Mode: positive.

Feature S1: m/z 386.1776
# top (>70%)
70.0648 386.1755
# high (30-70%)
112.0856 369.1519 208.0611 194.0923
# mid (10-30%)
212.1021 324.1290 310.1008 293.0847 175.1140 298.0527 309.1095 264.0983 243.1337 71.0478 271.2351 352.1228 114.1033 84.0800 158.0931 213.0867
Low-mass fragments fit 70.0648 C4H8N+. Commonly read as 70.0648 (proline immonium), though other structures fit. Formula: undetermined. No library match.

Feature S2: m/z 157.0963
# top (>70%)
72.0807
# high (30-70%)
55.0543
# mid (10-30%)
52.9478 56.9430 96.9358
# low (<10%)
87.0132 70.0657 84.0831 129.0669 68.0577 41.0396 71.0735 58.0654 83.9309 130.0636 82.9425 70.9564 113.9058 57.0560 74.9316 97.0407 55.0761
Low-mass fragments fit 72.0807 C4H10N+, 55.0543 C4H7+. Formula: undetermined. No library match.

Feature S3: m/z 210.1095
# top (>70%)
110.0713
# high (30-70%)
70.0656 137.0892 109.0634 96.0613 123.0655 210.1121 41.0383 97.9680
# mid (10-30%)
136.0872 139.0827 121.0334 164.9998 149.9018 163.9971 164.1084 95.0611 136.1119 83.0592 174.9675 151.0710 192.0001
Low-mass fragments fit 136.0872 C7H10N3+, 41.0383 C3H5+. Formula: undetermined. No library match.

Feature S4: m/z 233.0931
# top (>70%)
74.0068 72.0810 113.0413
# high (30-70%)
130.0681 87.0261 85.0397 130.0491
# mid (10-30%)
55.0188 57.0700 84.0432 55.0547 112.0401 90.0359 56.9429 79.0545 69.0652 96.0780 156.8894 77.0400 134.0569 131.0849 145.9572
Low-mass fragments fit 131.0849 C10H11+, 85.0397 C3H5N2O+, 79.0545 C6H7+, 57.0700 C4H9+. Formula: undetermined. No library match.

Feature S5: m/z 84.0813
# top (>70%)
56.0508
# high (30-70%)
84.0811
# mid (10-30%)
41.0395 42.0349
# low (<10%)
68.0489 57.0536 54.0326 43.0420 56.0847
Precursor loses C2H4 to 56.0508, C3H6 to 42.0349. Formula: undetermined. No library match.

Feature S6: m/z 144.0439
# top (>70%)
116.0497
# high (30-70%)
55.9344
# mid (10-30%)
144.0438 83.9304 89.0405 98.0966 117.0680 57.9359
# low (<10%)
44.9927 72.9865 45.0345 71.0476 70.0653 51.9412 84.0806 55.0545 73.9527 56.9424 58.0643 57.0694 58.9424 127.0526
Precursor loses CO to 116.0497. Tentative composition C9H6NO+. This spectrum alone may not be enough to confirm it.

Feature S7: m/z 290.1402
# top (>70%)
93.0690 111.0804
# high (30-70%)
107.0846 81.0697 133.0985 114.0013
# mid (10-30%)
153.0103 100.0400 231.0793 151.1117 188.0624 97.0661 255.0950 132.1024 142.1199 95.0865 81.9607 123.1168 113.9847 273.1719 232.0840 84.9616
Low-mass fragments fit 151.1117 C10H15O+, 123.1168 C9H15+, 111.0804 C7H11O+, 81.0697 C6H9+. Formula: undetermined. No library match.

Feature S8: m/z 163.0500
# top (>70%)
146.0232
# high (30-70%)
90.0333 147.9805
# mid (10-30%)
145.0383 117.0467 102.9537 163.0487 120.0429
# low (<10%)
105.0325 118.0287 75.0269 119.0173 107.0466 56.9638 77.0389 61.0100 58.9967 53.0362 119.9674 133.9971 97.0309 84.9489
Precursor loses NH3 to 146.0232, H2O to 145.0383, HNCO to 120.0429. Fragment formulas: 118.0287 C7H4NO+, 105.0325 C7H5O+, 90.0333 C6H4N+, 77.0389 C6H5+. Tentatively Benzoyleneurea, Oc1nc(O)c2ccccc2n1 (C8H6N2O2, [M+H]+). Estimated probability 0.57.
Chance of each structure for C8H6N2O2 [M+H]+: Benzoyleneurea, Oc1nc(O)c2ccccc2n1 0.57; other 0.43

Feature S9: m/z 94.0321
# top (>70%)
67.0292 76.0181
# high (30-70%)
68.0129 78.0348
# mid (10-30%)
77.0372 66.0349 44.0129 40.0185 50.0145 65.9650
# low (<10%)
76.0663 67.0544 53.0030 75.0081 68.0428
Formula: undetermined. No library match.

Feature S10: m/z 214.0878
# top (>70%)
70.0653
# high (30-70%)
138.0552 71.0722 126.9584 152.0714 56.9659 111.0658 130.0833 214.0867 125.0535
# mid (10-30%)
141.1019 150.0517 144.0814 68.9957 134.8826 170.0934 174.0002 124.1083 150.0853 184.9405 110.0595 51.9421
Low-mass fragments fit 141.1019 C7H13N2O+, 110.0595 C6H8NO+. Formula: undetermined. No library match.

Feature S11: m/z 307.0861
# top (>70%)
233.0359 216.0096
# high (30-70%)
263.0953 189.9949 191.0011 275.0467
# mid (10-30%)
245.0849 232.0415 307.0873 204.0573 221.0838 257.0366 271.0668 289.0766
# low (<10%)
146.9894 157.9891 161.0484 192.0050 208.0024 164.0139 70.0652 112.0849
Precursor loses CO2 to 263.0953. Low-mass fragments fit 70.0652 C4H8N+. Formula: undetermined. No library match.

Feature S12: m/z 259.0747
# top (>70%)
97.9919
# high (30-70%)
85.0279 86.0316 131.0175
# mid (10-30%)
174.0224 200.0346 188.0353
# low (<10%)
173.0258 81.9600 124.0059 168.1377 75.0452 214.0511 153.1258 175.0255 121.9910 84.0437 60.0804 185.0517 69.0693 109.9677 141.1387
Low-mass fragments fit 85.0279 C4H5O2+. Commonly read as 85.0279 (the acylcarnitine marker), though other structures fit. Formula: undetermined. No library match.

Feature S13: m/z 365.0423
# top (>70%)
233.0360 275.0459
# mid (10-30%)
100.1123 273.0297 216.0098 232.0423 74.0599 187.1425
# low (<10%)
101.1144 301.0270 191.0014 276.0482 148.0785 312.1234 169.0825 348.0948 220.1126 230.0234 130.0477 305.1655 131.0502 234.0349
Low-mass fragments fit 100.1123 C6H14N+, 74.0599 C3H8NO+. Formula: undetermined. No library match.

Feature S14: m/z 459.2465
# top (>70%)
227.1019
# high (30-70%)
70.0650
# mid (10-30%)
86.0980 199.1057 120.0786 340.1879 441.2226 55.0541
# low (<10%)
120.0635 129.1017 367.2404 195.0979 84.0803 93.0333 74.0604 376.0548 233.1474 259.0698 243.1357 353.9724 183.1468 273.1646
Low-mass fragments fit 129.1017 C6H13N2O+, 93.0333 C6H5O+, 84.0803 C5H10N+, 74.0604 C3H8NO+, 70.0650 C4H8N+, 55.0541 C4H7+. Commonly read as 70.0650 (proline immonium), though other structures fit. Formula: undetermined. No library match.

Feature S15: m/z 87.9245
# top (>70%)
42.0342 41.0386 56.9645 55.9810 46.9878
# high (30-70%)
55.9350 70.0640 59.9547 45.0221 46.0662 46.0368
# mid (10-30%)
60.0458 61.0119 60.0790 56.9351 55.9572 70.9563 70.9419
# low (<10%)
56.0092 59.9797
Formula: undetermined. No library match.

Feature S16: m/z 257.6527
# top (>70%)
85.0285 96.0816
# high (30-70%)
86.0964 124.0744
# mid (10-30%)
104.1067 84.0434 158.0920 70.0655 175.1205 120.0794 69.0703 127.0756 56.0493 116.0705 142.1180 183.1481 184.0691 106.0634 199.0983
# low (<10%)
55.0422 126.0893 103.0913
Low-mass fragments fit 56.0493 C3H6N+. Formula: undetermined. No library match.

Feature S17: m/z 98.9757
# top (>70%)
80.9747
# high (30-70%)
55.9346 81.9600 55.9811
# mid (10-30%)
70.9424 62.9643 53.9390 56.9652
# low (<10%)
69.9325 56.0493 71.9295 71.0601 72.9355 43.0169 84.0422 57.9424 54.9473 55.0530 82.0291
Reads as inorganic or metal-containing ion. Estimated probability 0.80.

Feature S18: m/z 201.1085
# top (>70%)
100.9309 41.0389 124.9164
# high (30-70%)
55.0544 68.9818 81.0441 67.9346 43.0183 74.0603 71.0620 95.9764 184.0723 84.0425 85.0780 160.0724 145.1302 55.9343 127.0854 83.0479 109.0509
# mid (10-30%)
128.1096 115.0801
Low-mass fragments fit 109.0509 C4H5N4+. Formula: undetermined. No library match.

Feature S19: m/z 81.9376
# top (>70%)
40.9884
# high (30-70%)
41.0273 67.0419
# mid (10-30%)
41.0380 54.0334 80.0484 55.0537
Formula: undetermined. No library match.

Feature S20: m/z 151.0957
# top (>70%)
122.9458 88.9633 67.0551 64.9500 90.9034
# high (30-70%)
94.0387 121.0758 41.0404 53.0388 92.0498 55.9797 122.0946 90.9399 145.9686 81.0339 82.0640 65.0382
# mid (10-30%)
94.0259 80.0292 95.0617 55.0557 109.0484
Precursor loses C3H6 to 109.0484. Low-mass fragments fit 121.0758 C7H9N2+. Formula: undetermined. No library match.

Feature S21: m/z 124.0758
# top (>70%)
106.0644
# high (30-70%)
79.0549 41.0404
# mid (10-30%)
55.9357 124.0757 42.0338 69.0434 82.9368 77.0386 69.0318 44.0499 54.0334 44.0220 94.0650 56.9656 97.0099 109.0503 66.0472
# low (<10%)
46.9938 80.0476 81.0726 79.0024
Precursor loses H2O to 106.0644, CH2O to 94.0650, CH3NO to 79.0549. Likely formula C7H9NO ([M+H]+, ion C7H10NO+). Estimated probability 0.89.
Chance of each structure for C7H9NO [M+H]+: 2-Amino-4-methylphenol, Cc1ccc(O)c(N)c1 0.38; other 0.62

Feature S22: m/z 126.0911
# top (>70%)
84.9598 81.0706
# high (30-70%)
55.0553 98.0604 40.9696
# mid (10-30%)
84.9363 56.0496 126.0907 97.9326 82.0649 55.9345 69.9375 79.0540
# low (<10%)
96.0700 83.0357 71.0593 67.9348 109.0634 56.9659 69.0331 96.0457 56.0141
Precursor loses C2H4 to 98.0604, CH3NO to 81.0706. Tentative composition C7H12NO+. This spectrum alone may not be enough to confirm it.

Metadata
Source: Homo sapiens
Mass spectrometer: 6545 Q-TOF LC/MS
Data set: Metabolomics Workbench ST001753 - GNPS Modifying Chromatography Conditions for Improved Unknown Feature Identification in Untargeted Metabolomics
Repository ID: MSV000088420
